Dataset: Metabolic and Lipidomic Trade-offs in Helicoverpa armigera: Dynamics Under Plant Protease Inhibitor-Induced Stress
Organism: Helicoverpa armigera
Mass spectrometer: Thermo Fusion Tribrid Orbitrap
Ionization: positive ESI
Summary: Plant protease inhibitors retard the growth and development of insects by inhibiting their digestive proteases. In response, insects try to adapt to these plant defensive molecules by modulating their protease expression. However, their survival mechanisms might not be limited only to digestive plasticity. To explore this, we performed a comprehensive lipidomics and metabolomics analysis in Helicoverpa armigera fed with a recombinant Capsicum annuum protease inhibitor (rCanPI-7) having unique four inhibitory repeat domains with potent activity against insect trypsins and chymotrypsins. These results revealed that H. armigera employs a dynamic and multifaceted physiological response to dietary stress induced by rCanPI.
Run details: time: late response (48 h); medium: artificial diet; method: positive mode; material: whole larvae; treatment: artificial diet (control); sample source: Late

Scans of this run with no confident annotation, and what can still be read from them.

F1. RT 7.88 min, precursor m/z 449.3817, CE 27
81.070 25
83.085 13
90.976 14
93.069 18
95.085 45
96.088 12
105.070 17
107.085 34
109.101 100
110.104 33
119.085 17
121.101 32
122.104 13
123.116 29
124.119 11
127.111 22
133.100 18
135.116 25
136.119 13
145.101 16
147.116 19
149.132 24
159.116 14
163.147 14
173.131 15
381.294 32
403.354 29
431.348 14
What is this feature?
Likely formula C28H46O3 ([M+NH4]+, ion C28H50NO3+). What was isolated is the M+1 isotope of that ion.

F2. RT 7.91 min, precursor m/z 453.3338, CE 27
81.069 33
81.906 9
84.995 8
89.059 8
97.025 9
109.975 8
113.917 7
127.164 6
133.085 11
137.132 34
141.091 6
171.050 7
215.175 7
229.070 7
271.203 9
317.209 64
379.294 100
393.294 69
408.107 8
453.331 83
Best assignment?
Likely formula C28H46O3 ([M+Na]+, ion C28H46NaO3+). This ion alone may not settle the call.
Assigned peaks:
- 81.069: C6H9+
- 97.025: C3H6NaO2+
- 137.132: C10H17+
- 141.091: C8H13O2+
- 271.203: C19H27O+
- 317.209: C20H29O3+
- 379.294: C25H40NaO+
- 453.331: precursor

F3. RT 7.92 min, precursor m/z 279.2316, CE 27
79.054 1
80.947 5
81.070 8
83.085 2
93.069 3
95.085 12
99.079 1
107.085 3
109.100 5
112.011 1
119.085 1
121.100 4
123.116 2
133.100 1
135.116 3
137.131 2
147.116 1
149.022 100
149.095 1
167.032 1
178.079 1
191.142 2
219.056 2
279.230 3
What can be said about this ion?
Ion formula C18H31O2+; adduct and structure open. Much of the strong signal is not assigned to this ion.

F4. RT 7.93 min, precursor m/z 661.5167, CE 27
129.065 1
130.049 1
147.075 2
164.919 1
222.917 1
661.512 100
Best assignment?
Tentative composition C39H69N2O6+. This scan alone may not settle the call.
Assigned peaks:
- 129.065: C5H9N2O2+
- 130.049: C5H8NO3+
- 147.075: C5H11N2O3+
- 661.512: precursor

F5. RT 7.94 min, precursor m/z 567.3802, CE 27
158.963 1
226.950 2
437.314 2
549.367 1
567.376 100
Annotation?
Ion formula C29H56N2NaO5S+; adduct and structure open. This ion alone may not settle the call.

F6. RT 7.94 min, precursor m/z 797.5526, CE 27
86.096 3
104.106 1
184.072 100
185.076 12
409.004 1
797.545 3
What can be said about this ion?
Likely the lipid PC 36:5;O (C44H78NO9P, [M+H]+). What was isolated is the M+1 isotope of that ion.

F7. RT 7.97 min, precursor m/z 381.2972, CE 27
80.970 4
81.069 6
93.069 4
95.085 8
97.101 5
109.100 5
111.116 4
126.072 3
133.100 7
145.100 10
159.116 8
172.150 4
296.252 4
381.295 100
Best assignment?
Likely the lipid MG 18:0 (C21H42O4, [M+Na]+). This ion alone may not settle the call.
Assigned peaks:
- 81.069: C6H9+
- 93.069: C7H9+
- 95.085: C7H11+
- 97.101: C7H13+
- 109.100: C8H13+
- 111.116: C8H15+
- 133.100: C10H13+
- 145.100: C11H13+
- 159.116: C12H15+
- 381.295: precursor

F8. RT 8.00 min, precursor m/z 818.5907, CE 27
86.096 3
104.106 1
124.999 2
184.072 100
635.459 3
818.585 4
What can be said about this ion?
Likely the lipid PC 36:2;O2 (C44H84NO10P, [M+H]+).
Assigned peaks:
- 184.072: C5H15NO4P+
- 818.585: precursor

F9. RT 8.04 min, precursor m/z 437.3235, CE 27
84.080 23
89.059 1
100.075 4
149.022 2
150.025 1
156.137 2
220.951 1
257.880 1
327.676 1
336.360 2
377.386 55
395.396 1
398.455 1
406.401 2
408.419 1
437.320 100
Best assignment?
Small ions: 100.075 C5H10NO+, 84.080 C5H10N+. Commonly read as 84.080 (lysine or pipecolate immonium), though other structures fit.

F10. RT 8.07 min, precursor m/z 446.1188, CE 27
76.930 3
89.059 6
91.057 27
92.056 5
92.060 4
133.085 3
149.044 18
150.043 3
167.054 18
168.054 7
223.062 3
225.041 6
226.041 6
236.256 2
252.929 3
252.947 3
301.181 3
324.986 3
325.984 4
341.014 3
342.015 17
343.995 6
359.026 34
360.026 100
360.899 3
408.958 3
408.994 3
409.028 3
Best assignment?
Likely siloxane background ion. This scan alone may not settle the call.

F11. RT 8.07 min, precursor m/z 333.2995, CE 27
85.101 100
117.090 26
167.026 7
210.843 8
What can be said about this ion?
Tentative composition C19H41O4+.
Assigned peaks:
- 85.101: C6H13+
- 117.090: C6H13O2+
Ranked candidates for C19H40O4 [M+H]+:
- 2-[2-[2-(2-propylheptoxy)propoxy]propoxy]propan-1-ol, CCCCCC(CCC)COC(C)COC(C)COC(C)CO, p=0.08
- 2-[2-(2-decoxypropoxy)propoxy]propan-1-ol, CCCCCCCCCCOC(C)COC(C)COC(C)CO, p=0.06
- 2-[2-(2-tridecoxyethoxy)ethoxy]ethanol, CCCCCCCCCCCCCOCCOCCOCCO, p=0.04
- none of these, p=0.82

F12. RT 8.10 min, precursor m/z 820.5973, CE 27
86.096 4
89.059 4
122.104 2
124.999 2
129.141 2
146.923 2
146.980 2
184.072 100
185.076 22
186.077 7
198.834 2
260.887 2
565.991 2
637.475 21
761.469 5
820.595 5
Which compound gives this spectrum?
A weak lead: PC 36:2;O2, C44H84NO10P, [M+H]+. What was isolated is the M+2 isotope of that ion.

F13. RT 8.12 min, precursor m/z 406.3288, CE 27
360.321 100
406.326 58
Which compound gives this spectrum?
Ion formula C23H45NNaO3+; adduct and structure open. This scan alone may not settle the call.
Assigned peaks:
- 360.321: C22H43NNaO+
- 406.326: precursor
Ranked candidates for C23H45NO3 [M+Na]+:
- Serinolamide A, CCCCCCCCCCCCCC=CCCC(=O)N(C)C(CO)COC, p=0.19
- 11-(dodecanoylamino)undecanoic acid, CCCCCCCCCCCC(=O)NCCCCCCCCCCC(=O)O, p=0.03
- none of these, p=0.78

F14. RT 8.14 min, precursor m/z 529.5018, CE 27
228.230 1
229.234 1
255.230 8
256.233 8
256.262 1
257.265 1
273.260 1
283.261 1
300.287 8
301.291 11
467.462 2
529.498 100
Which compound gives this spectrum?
Ion formula C32H66NO4+; adduct and structure open. What was isolated is the M+1 isotope of that ion.

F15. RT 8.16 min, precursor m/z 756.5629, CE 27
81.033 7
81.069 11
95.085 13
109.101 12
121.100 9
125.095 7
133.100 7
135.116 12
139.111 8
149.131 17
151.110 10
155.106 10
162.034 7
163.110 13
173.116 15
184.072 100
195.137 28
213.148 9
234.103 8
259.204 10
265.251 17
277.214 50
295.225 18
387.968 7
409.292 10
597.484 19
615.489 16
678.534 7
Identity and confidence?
Small ions: 155.106 C9H15O2+, 149.131 C11H17+, 139.111 C9H15O+, 135.116 C10H15+, 133.100 C10H13+, 125.095 C8H13O+, 121.100 C9H13+, 109.101 C8H13+, 95.085 C7H11+, 81.069 C6H9+.

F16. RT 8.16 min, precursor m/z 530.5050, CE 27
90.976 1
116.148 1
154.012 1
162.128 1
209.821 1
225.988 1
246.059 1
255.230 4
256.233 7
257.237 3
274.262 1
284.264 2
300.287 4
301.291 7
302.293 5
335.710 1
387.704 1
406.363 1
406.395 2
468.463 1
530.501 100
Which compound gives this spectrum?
Tentative composition C32H66NO4+. What was isolated is the M+2 isotope of that ion.

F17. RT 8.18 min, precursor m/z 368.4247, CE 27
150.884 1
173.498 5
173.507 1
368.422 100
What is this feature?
Tentative composition C25H54N+. This scan alone may not settle the call.

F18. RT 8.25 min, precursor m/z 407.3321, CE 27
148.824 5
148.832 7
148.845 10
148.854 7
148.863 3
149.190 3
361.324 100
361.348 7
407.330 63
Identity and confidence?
Tentative composition C23H45NNaO3+. What was isolated is the M+1 isotope of that ion.

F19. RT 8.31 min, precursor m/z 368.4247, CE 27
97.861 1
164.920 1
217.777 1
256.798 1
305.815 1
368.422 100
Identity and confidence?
Tentative composition C25H54N+.
